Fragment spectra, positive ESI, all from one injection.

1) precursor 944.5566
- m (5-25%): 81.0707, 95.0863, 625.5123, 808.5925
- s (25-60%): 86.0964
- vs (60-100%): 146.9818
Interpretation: Formula: undetermined. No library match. Elutes at 7.6 min.

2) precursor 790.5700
- w (0-5%): 125.0007
- m (5-25%): 57.0339 [C3H5O+], 71.0856 [C5H11+], 85.1012 [C6H13+], 95.0862 [C7H11+], 185.0770, 186.0784, 607.5073, 731.5023 [C41H73NaO7P+ loss of C3H9N], 732.5111
- s (25-60%): 57.0703 [C4H9+], 86.0964 [C5H12N+], 146.9817 [C2H5NaO4P+]
- vs (60-100%): 184.0733
Interpretation: Tentative composition C44H82NNaO7P+. Elutes at 7.6 min.

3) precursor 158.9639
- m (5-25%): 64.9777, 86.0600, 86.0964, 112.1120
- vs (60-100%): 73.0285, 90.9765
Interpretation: Formula: undetermined. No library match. Elutes at 7.6 min.

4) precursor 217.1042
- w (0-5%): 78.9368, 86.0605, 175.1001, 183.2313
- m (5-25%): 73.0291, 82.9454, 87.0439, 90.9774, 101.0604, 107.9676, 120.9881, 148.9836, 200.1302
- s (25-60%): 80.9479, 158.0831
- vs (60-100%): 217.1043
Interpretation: Reads as inorganic or metal-containing ion. A better scan would help confirm this. Elutes at 7.6 min.

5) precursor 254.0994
- w (0-5%): 186.1125 [C9H16NO3+ loss of CHNaO2]
- m (5-25%): 173.1005, 194.0790 [C8H13NNaO3+ loss of C2H4O2], 254.0991 [C10H17NNaO5+ (precursor)]
- s (25-60%): 87.0440 [C4H7O2+ loss of C6H10NNaO3]
- vs (60-100%): 172.0966 [C8H14NO3+ loss of C2H3NaO2]
Interpretation: [M+Na]+ of C10H17NO5; best candidate, uncertain: 2-[acetyl(2-acetyloxyethyl)amino]ethyl acetate, CC(=O)OCCN(CCOC(C)=O)C(C)=O. Likely class: Carboxylic acids and derivatives. Elutes at 7.6 min.
Chance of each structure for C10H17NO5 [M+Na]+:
- 2-[acetyl(2-acetyloxyethyl)amino]ethyl acetate, CC(=O)OCCN(CCOC(C)=O)C(C)=O: 0.65
- not listed: 0.35

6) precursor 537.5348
- m (5-25%): 282.2487, 300.3083
- s (25-60%): 281.2941 [C18H37N2+], 283.2812, 299.3044 [C18H39N2O+]
- vs (60-100%): 282.2776 [C18H36NO+]
Interpretation: [M+H]+ of C34H68N2O2; a weak lead is N-[2-(hexadecanoylamino)ethyl]hexadecanamide, CCCCCCCCCCCCCCCC(=O)NCCNC(=O)CCCCCCCCCCCCCCC or something close to it. Likely class: Fatty Acyls. Elutes at 7.6 min.
Chance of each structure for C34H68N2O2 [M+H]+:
- N-[2-(hexadecanoylamino)ethyl]hexadecanamide, CCCCCCCCCCCCCCCC(=O)NCCNC(=O)CCCCCCCCCCCCCCC: 0.68
- not listed: 0.32

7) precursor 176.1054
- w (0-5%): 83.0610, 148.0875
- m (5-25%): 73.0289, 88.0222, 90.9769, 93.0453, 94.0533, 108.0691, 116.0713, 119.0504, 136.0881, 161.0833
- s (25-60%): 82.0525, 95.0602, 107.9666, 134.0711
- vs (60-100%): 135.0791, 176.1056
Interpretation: Formula: undetermined. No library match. Elutes at 7.6 min.

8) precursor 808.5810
- w (0-5%): 109.1011 [C8H13+], 749.5064 [C41H75NaO8P+ loss of C3H9N]
- m (5-25%): 57.0702 [C4H9+], 67.0544 [C5H7+], 81.0699 [C6H9+], 95.0854 [C7H11+], 625.5153, 626.5181
- s (25-60%): 86.0964 [C5H12N+], 184.0733
- vs (60-100%): 146.9817 [C2H5NaO4P+]
Interpretation: Likely formula C44H84NO8P ([M+Na]+, ion C44H84NNaO8P+). Elutes at 7.6 min.

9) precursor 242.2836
- w (0-5%): 85.1010 [C6H13+ loss of C10H23N], 90.9774, 106.9512, 143.1627, 158.9651, 184.2084, 186.2214 [C12H28N+ loss of C4H8], 226.1822
- m (5-25%): 57.0702 [C4H9+ loss of C12H27N], 71.0857 [C5H11+ loss of C11H25N], 107.9666, 142.1589 [C9H20N+ loss of C7H16]
- vs (60-100%): 242.2836 [C16H36N+ (precursor)]
Interpretation: Ion formula C16H36N+; adduct and structure open. Elutes at 7.6 min.

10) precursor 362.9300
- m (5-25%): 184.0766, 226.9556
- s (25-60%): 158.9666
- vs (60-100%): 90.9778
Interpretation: Probably not a sample metabolite as such: salt cluster ion, C2H9O10SNa6+. Elutes at 7.7 min.

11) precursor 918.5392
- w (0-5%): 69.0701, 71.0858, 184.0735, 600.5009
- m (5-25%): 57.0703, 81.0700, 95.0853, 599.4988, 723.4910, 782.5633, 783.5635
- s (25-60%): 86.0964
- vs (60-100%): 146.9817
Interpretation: Formula: undetermined. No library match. Elutes at 7.7 min.

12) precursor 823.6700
- w (0-5%): 124.9997
- m (5-25%): 162.9554, 185.0769, 640.5994
- s (25-60%): 86.0964 [C5H12N+], 146.9817 [C2H5NaO4P+]
- vs (60-100%): 184.0733
Interpretation: Tentative composition C46H93N2NaO6P+. Elutes at 7.7 min.

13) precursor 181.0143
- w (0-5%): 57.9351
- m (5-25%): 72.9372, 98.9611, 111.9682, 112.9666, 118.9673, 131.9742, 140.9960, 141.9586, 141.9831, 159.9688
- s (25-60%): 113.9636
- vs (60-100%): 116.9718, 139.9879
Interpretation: Reads as inorganic or metal-containing ion. Elutes at 7.7 min.

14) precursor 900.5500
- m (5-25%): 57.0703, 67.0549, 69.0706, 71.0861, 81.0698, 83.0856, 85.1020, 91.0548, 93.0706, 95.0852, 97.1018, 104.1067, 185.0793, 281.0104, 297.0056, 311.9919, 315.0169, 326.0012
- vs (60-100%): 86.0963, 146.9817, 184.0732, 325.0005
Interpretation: Formula: undetermined. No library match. Elutes at 7.7 min.

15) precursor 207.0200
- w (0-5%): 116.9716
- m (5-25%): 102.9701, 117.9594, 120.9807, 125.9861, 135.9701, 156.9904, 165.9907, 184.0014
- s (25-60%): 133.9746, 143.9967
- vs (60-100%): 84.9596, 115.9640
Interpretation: Reads as inorganic or metal-containing ion. Elutes at 7.7 min.

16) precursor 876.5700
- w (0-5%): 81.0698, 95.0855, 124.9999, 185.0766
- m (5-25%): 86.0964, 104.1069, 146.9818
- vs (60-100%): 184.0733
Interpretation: Formula: undetermined. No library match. Elutes at 7.7 min.

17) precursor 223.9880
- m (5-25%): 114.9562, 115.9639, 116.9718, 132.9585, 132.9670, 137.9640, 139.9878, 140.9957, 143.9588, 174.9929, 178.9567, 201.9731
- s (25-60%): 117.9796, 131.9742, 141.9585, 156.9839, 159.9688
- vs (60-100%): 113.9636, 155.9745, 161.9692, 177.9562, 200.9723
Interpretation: Reads as inorganic or metal-containing ion. Elutes at 7.7 min.

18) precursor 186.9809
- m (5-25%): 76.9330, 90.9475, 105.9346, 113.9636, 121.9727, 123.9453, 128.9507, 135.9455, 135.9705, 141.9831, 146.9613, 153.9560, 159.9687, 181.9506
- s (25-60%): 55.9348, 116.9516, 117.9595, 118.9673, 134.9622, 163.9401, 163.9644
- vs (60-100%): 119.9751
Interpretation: Reads as inorganic or metal-containing ion. Elutes at 7.7 min.

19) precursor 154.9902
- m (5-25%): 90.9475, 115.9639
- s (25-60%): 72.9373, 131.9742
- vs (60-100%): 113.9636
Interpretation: Reads as inorganic or metal-containing ion. Elutes at 7.7 min.

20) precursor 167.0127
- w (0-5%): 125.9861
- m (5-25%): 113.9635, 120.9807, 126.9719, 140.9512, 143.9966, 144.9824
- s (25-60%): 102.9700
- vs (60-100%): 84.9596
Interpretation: Reads as inorganic or metal-containing ion. Elutes at 7.7 min.

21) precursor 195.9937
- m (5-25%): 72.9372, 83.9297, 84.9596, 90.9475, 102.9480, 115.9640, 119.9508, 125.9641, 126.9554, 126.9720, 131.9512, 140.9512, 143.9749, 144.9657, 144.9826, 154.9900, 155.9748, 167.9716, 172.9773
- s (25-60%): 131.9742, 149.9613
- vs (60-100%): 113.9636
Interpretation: Reads as inorganic or metal-containing ion. Elutes at 7.8 min.

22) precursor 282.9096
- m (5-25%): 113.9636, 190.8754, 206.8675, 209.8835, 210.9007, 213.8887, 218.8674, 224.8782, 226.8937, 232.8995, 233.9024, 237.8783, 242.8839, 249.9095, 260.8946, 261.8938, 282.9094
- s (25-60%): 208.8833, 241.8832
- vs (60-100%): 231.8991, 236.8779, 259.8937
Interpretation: Reads as inorganic or metal-containing ion. Elutes at 7.8 min.

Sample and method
Mass spectrometer: Q Exactive
Study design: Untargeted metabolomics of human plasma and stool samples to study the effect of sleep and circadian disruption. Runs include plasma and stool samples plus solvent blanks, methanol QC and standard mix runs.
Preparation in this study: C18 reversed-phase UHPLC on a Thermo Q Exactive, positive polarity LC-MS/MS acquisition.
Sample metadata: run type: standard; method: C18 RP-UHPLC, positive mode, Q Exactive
Study: ONR HumanStudy
